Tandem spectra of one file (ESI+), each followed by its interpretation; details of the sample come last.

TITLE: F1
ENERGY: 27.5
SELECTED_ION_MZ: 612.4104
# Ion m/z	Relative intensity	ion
55.055	28	C4H7+
57.034	15	C3H5O+
67.055	54	C5H7+
69.071	23	C5H9+
71.086	14	C5H11+
79.055	48	C6H7+
81.034	32	C5H5O+
81.070	56	C6H9+
83.050	19	C5H7O+
83.086	21	C6H11+
91.055	46	C7H7+
93.070	52	C7H9+
95.049	26	C6H7O+
95.086	30	C7H11+
105.070	37	C8H9+
107.086	27	C8H11+
119.086	23	C9H11+
121.101	27	C9H13+
131.086	15	C10H11+
133.101	21	C10H13+
135.117	16	C10H15+
145.101	15	C11H13+
147.116	13	C11H15+
163.111	22	C11H15O+
193.122	21	C12H17O2+
211.133	24	C12H19O3+
267.159	13	C15H23O4+
283.154	30	C15H23O5+
285.169	29	C15H25O5+
293.211	79	C18H29O3+
367.246	18
477.284	100
525.251	14
553.243	29
559.364	18	C33H51O7+ (loss of 2 H2O + NH3)
577.372	17	C33H53O8+ (loss of H2O + NH3)
$$$$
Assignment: Ion C33H58NO9+, likely [M+NH4]+ of C33H54O9; structure open. Estimated probability 0.74.

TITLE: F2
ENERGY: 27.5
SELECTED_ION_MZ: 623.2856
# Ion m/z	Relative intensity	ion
391.192	1
403.194	1	C29H25NO+•
405.212	1
407.224	1	C27H27N4+
415.195	1
417.170	1	C26H25O5+
417.209	2	C28H25N4+
419.229	2	C21H31N4O5+
429.218	1	C27H29N2O3+
430.170	1	C29H22N2O2+•
431.178	3
432.194	1
433.201	6
443.180	2
444.190	2
445.199	4	C26H27N3O4+•
446.213	2	C31H28NO2+
447.220	4
448.230	1
458.209	6	C27H28N3O4+
459.218	5
460.227	4
461.200	1
463.211	2	C28H31O6+
473.239	1	C24H33N4O6+
476.222	1	C32H30NO3+
477.229	2	C30H29N4O2+
518.230	4	C29H32N3O6+
521.214	1
533.254	8	C33H33N4O3+ (loss of C3H6O3)
535.267	1
545.254	3	C34H33N4O3+ (loss of C2H6O3)
563.265	6	C34H35N4O4+ (loss of C2H4O2)
573.250	1	C35H33N4O4+ (loss of CH6O2)
605.275	11	C36H37N4O5+ (loss of H2O)
623.286	100	C36H39N4O6+ precursor
$$$$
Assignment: Tentative composition C36H39N4O6+. Estimated probability 0.63.

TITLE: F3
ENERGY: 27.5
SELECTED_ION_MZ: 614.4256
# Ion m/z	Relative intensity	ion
55.055	38	C4H7+
57.034	26	C3H5O+
67.055	97	C5H7+
69.071	24	C5H9+
79.055	80	C6H7+
81.034	69	C5H5O+
81.070	100	C6H9+
83.050	28	C5H7O+
83.086	38	C6H11+
85.029	26	C4H5O2+
91.055	82	C7H7+
93.070	84	C7H9+
95.050	47	C6H7O+
95.086	59	C7H11+
97.065	17	C6H9O+
105.070	55	C8H9+
107.086	42	C8H11+
109.101	20	C8H13+
111.081	16	C7H11O+
117.070	19	C9H9+
119.086	40	C9H11+
121.101	33	C9H13+
131.086	34	C10H11+
133.101	35	C10H13+
147.117	25	C11H15+
149.133	19	C11H17+
157.101	22	C12H13+
175.112	21	C12H15O+
193.122	63	C12H17O2+
211.133	74	C12H19O3+
267.158	19
285.169	56	C15H25O5+
335.258	29	C21H35O3+
479.300	44
527.373	20
545.383	31
$$$$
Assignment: Ion C33H60NO9+, likely [M+NH4]+ of C33H56O9; structure open. Estimated probability 0.80.

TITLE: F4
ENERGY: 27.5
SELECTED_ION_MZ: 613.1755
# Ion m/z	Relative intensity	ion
57.034	11	C3H5O+
69.034	12	C4H5O+
69.935	7
71.050	85	C4H7O+
85.029	100	C4H5O2+
111.044	6	C6H7O2+
123.044	36	C7H7O2+
127.039	5	C6H7O3+
129.055	31	C6H9O3+
135.044	5	C8H7O2+
137.023	5	C7H5O3+
147.065	9	C6H11O4+
149.023	30	C8H5O3+
153.018	50	C7H5O4+
163.039	5	C9H7O3+
165.018	5	C8H5O4+
167.034	7	C8H7O4+
171.029	5	C7H7O5+
183.029	5	C8H7O5+
191.034	5	C10H7O4+
195.029	21	C9H7O5+
213.055	5	C13H9O3+
219.028	5
231.065	20	C13H11O4+
259.060	26	C14H11O5+
263.055	7	C13H11O6+
281.065	5	C13H13O7+
287.055	16	C15H11O6+
301.070	5	C16H13O6+
305.065	76	C15H13O7+
329.065	7	C17H13O7+
347.076	13	C17H15O8+
371.075	10
397.091	4
415.103	11	C21H19O9+
451.123	9	C21H23O11+
$$$$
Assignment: Tentatively CC1OC(OCC2OC(Oc3cc(O)c4c(c3)OC(c3ccc(O)c(O)c3)C(O)C4=O)C(O)C(O)C2O)C(O)C(O)C1O or a related isomer (C27H32O16, [M+H]+). Estimated probability 0.50.

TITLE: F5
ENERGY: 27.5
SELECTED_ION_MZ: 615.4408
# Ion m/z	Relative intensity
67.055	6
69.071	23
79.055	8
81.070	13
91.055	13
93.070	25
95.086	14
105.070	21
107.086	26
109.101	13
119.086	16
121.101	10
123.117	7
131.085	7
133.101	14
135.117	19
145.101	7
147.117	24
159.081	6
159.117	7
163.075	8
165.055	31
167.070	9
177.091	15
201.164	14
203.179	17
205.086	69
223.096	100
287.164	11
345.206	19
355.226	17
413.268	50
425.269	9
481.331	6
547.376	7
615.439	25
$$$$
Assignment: Ranked ion formulas (unconfirmed): C41H59O4+ (score 0.73, explains 100%). Top candidate: [M+H]+ of C41H58O4. Under C41H59O4+: main product ions: 481.331 C31H45O4+, 425.269 C27H37O4+, 413.268 C26H37O4+, 355.226 C23H31O3+, 345.206 C21H29O4+, 287.164 C18H23O3+, 223.096 C12H15O4+, 205.086 C12H13O3+, 203.179 C15H23+, 201.164 C15H21+, 177.091 C11H13O2+, 167.070 C9H11O3+, 165.055 C9H9O3+, 163.075 C10H11O2+, 159.117 C12H15+, 159.081 C11H11O+, 147.117 C11H15+, 145.101 C11H13+, 135.117 C10H15+, 133.101 C10H13+, 131.085 C10H11+, 123.117 C9H15+, 121.101 C9H13+, 119.086 C9H11+, 109.101 C8H13+, 107.086 C8H11+, 105.070 C8H9+, 95.086 C7H11+, 93.070 C7H9+, 91.055 C7H7+, 81.070 C6H9+, 79.055 C6H7+, 69.071 C5H9+, 67.055 C5H7+.

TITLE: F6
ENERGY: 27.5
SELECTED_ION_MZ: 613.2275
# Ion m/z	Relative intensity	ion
91.055	4	C7H7+
115.054	5	C9H7+
117.070	9	C9H9+
119.049	3
123.044	8	C7H7O2+
137.060	6	C8H9O2+
145.065	15	C10H9O+
147.044	5	C9H7O2+
155.060	3
167.070	100	C9H11O3+
173.060	23	C11H9O2+
181.049	34	C9H9O4+
205.086	5	C12H13O3+
233.081	5	C13H13O4+
235.096	5	C13H15O4+
357.133	3
385.128	18	C21H21O7+
387.143	6	C21H23O7+
417.154	11	C22H25O8+
583.216	3
613.227	55	C32H37O12+ precursor
$$$$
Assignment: Tentative composition C32H37O12+. Estimated probability 0.82.

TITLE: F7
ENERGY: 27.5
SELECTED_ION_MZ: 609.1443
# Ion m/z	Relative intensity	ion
69.034	5	C4H5O+
81.034	7	C5H5O+
85.029	14	C4H5O2+
97.029	9	C5H5O2+
99.044	10	C5H7O2+
103.039	10	C4H7O3+
109.029	6	C6H5O2+
127.039	21	C6H7O3+
145.049	8	C6H9O4+
153.018	3
229.049	3
303.050	100	C15H11O7+
304.053	4
$$$$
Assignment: Tentatively CC(O)(CC(=O)O)CC(=O)OCC1OC(Oc2c(-c3ccc(O)c(O)c3)oc3cc(O)cc(O)c3c2=O)C(O)C(O)C1O or a related isomer (C27H28O16, [M+H]+). Estimated probability 0.52.
Ranked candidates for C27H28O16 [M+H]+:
  CC(O)(CC(=O)O)CC(=O)OCC1OC(Oc2c(-c3ccc(O)c(O)c3)oc3cc(O)cc(O)c3c2=O)C(O)C(O)C1O 0.34
  none of these 0.66

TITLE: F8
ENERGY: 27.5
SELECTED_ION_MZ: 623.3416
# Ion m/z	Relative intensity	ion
55.055	30	C4H7+
57.034	12	C3H5O+
67.055	55	C5H7+
69.034	21	C4H5O+
69.071	20	C5H9+
79.055	48	C6H7+
81.034	95	C5H5O+
81.070	77	C6H9+
83.050	24	C5H7O+
83.086	28	C6H11+
85.029	25	C4H5O2+
91.055	53	C7H7+
93.070	52	C7H9+
95.050	32	C6H7O+
95.086	25	C7H11+
97.029	17	C5H5O2+
105.070	31	C8H9+
107.049	12	C7H7O+
107.086	26	C8H11+
109.029	16	C6H5O2+
111.044	14	C6H7O2+
119.086	24	C9H11+
121.101	18	C9H13+
129.070	14	C10H9+
131.085	24	C10H11+
133.101	18	C10H13+
147.117	16	C11H15+
157.101	14	C12H13+
193.122	30	C12H17O2+
211.132	42	C12H19O3+
267.159	16	C15H23O4+
269.175	17	C15H25O4+
461.289	56	C27H41O6+
479.299	17	C27H43O7+
605.331	16	C33H49O10+ (loss of H2O)
623.342	100	C33H51O11+ precursor
$$$$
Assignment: Tentative composition C33H51O11+. Estimated probability 0.56.

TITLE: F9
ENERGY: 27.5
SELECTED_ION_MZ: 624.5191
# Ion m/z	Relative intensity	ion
55.055	15	C4H7+
57.034	10	C3H5O+
57.071	40	C4H9+
67.055	44	C5H7+
69.071	21	C5H9+
71.086	29	C5H11+
79.055	31	C6H7+
81.071	43	C6H9+
83.086	12	C6H11+
85.102	12	C6H13+
91.055	38	C7H7+
93.070	38	C7H9+
95.086	36	C7H11+
105.070	42	C8H9+
107.086	18	C8H11+
109.102	17	C8H13+
117.070	14	C9H9+
119.086	36	C9H11+
121.101	13	C9H13+
131.085	16	C10H11+
133.101	23	C10H13+
135.117	18	C10H15+
145.101	13	C11H13+
147.117	28	C11H15+
159.117	13	C12H15+
161.132	22	C12H17+
173.132	9	C13H17+
175.149	9	C13H19+
199.149	8	C15H19+
241.195	26	C18H25+
259.205	73	C18H27O+
313.273	100	C19H37O3+
315.232	10	C21H31O2+
333.242	65	C21H33O3+
571.470	9
589.480	10
$$$$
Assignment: Tentative composition C37H70NO6+.

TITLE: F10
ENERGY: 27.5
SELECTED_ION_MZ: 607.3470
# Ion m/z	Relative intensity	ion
53.039	9	C4H5+
55.055	22	C4H7+
57.034	9	C3H5O+
67.055	66	C5H7+
69.034	17	C4H5O+
69.071	20	C5H9+
79.055	39	C6H7+
81.034	59	C5H5O+
81.070	82	C6H9+
83.050	16	C5H7O+
83.086	15	C6H11+
91.055	39	C7H7+
93.070	56	C7H9+
95.050	15	C6H7O+
95.086	29	C7H11+
97.029	9	C5H5O2+
97.065	12	C6H9O+
105.070	23	C8H9+
107.086	31	C8H11+
109.029	11	C6H5O2+
109.101	10	C8H13+
117.070	13	C9H9+
119.086	15	C9H11+
121.101	16	C9H13+
131.086	16	C10H11+
133.101	16	C10H13+
135.117	11	C10H15+
147.117	15	C11H15+
149.132	16	C11H17+
159.117	13	C12H15+
195.138	15	C12H19O2+
269.175	12	C15H25O4+
339.180	10	C18H27O6+
395.207	14	C21H31O7+
463.305	13	C27H43O6+
607.347	100	C33H51O10+ precursor
$$$$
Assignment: Tentative composition C33H51O10+. Estimated probability 0.78.

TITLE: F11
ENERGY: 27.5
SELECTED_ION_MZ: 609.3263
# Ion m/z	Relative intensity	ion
55.055	27	C4H7+
57.034	17	C3H5O+
67.055	56	C5H7+
69.034	22	C4H5O+
69.071	15	C5H9+
79.055	54	C6H7+
81.034	98	C5H5O+
81.070	48	C6H9+
83.050	26	C5H7O+
83.086	15	C6H11+
85.029	20	C4H5O2+
91.055	44	C7H7+
93.070	61	C7H9+
95.050	27	C6H7O+
95.086	23	C7H11+
97.029	21	C5H5O2+
97.065	14	C6H9O+
105.070	27	C8H9+
107.086	33	C8H11+
109.029	19	C6H5O2+
111.045	15	C6H7O2+
119.086	21	C9H11+
121.101	16	C9H13+
127.039	16	C6H7O3+
135.117	35	C10H15+
140.107	21
147.117	15	C11H15+
181.122	15	C11H17O2+
193.122	24	C12H17O2+
211.132	35	C12H19O3+
255.159	24	C14H23O4+
411.328	16
447.274	26	C26H39O6+
465.285	21	C26H41O7+
591.315	16	C32H47O10+ (loss of H2O)
609.326	100	C32H49O11+ precursor
$$$$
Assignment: Tentative composition C32H49O11+. Estimated probability 0.81.

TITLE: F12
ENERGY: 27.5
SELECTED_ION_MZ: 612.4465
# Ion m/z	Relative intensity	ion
55.055	23	C4H7+
57.034	20	C3H5O+
67.055	69	C5H7+
69.071	16	C5H9+
79.055	50	C6H7+
81.034	88	C5H5O+
81.070	70	C6H9+
83.086	27	C6H11+
91.055	38	C7H7+
93.070	49	C7H9+
95.050	24	C6H7O+
95.086	50	C7H11+
105.070	35	C8H9+
107.086	27	C8H11+
109.101	22	C8H13+
111.081	9	C7H11O+
117.070	8	C9H9+
119.086	27	C9H11+
121.101	25	C9H13+
123.117	10	C9H15+
129.070	13	C10H9+
131.086	20	C10H11+
133.101	19	C10H13+
135.117	21	C10H15+
145.101	14	C11H13+
147.117	15	C11H15+
149.132	7	C11H17+
157.101	12	C12H13+
159.117	9	C12H15+
173.133	8	C13H17+
193.122	20	C12H17O2+
261.221	17	C18H29O+
267.159	100	C15H23O4+
335.258	89	C21H35O3+
527.373	56	C33H51O5+ (loss of CH11NO3)
545.383	29	C33H53O6+ (loss of CH9NO2)
$$$$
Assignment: Ion C34H62NO8+, likely [M+NH4]+ of C34H58O8; structure open. Estimated probability 0.81.

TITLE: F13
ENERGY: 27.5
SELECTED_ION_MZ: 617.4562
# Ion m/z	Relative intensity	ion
69.071	8	C5H9+
81.070	7	C6H9+
83.013	3
91.055	3
93.070	5	C7H9+
95.086	5	C7H11+
105.070	4
107.086	6	C8H11+
109.101	3
119.086	3
121.101	4	C9H13+
123.117	12	C9H15+
133.101	3
135.080	4
135.117	5	C10H15+
147.117	6	C11H15+
149.096	4
153.054	3
159.080	5	C11H11O+
161.132	3
162.067	5
163.075	7	C10H11O2+
165.055	18	C9H9O3+
167.070	27	C9H11O3+
177.091	13	C11H13O2+
187.075	4	C12H11O2+
203.179	15	C15H23+
205.086	62	C12H13O3+
221.117	11	C13H17O3+
223.096	100	C12H15O4+
289.179	7	C18H25O3+
291.159	5	C17H23O4+
345.206	11	C21H29O4+
491.352	8	C33H47O3+
549.393	9	C36H53O4+ (loss of C5H8)
$$$$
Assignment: Tentative composition C41H61O4+. Estimated probability 0.66.

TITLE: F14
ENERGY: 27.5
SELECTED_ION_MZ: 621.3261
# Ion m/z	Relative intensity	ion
55.055	19	C4H7+
57.034	9	C3H5O+
67.055	30	C5H7+
69.034	14	C4H5O+
79.055	32	C6H7+
81.034	100	C5H5O+
81.070	32	C6H9+
83.050	14	C5H7O+
83.086	22	C6H11+
85.029	20	C4H5O2+
91.055	37	C7H7+
93.070	19	C7H9+
95.050	34	C6H7O+
95.086	12	C7H11+
97.029	13	C5H5O2+
105.070	25	C8H9+
107.049	15	C7H7O+
107.086	12	C8H11+
109.029	26	C6H5O2+
119.086	20	C9H11+
121.101	10	C9H13+
129.070	15	C10H9+
131.086	14	C10H11+
133.101	11	C10H13+
147.117	17	C11H15+
157.101	12	C12H13+
175.112	11	C12H15O+
193.122	33	C12H17O2+
211.133	42	C12H19O3+
267.158	13	C15H23O4+
285.170	11	C15H25O5+
301.143	11	C18H21O4+
459.274	9	C27H39O6+
585.304	10
603.316	16	C33H47O10+ (loss of H2O)
621.326	71	C33H49O11+ precursor
$$$$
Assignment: Tentative composition C33H49O11+. Estimated probability 0.77.

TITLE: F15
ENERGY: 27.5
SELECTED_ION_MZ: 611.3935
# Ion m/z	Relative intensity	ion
57.071	7	C4H9+
69.071	5	C5H9+
71.009	4
81.070	15	C6H9+
93.070	8	C7H9+
95.086	5	C7H11+
105.070	19	C8H9+
107.086	11	C8H11+
109.101	6	C8H13+
119.086	18	C9H11+
121.101	7	C9H13+
123.117	22	C9H15+
131.085	5	C10H11+
133.101	10	C10H13+
135.080	6	C9H11O+
135.117	8	C10H15+
143.085	6	C11H11+
145.101	4	C11H13+
147.118	5	C11H15+
149.096	7	C10H13O+
151.039	4	C8H7O3+
161.096	8	C11H13O+
163.039	8	C9H7O3+
171.080	5	C12H11O+
175.075	11	C11H11O2+
179.034	5	C9H7O4+
189.091	16	C12H13O2+
199.075	9	C13H11O2+
203.180	5	C15H23+
217.086	97	C13H13O3+
235.096	79	C13H15O4+
339.194	5
357.205	100	C22H29O4+
358.208	7
375.217	6	C22H31O5+
437.268	31	C28H37O4+
$$$$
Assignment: Tentative composition C37H55O7+. Estimated probability 0.68.

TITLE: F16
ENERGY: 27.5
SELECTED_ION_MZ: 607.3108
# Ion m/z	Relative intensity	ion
67.055	18	C5H7+
69.034	13	C4H5O+
71.050	17	C4H7O+
79.055	12	C6H7+
81.034	13	C5H5O+
81.071	13	C6H9+
85.029	18	C4H5O2+
91.055	14	C7H7+
93.070	15	C7H9+
95.086	18	C7H11+
105.070	19	C8H9+
107.086	17	C8H11+
119.086	12	C9H11+
133.101	18	C10H13+
145.101	20	C11H13+
149.023	18	C8H5O3+
157.101	11	C12H13+
173.096	40	C12H13O+
175.112	20	C12H15O+
205.086	17	C12H13O3+
221.132	12	C17H17+
223.096	12	C12H15O4+
289.143	31	C17H21O4+
291.174	18	C21H23O+
303.174	13	C22H23O+
321.185	17	C22H25O2+
325.180	21	C21H25O3+
335.164	19
343.191	22	C21H27O4+
363.232	17	C25H31O2+
373.215	27
391.227	55
409.237	100	C26H33O4+
427.247	42	C26H35O5+
445.258	30	C26H37O6+
607.310	13	C32H47O11+ precursor
$$$$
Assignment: Tentative composition C32H47O11+. Estimated probability 0.88.

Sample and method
Source given for the study: Hypericum longistylum
Instrument: Q Exactive
Dataset: Reference metabolome of Hypericum longistylum, several tissues, redundant spectra removed
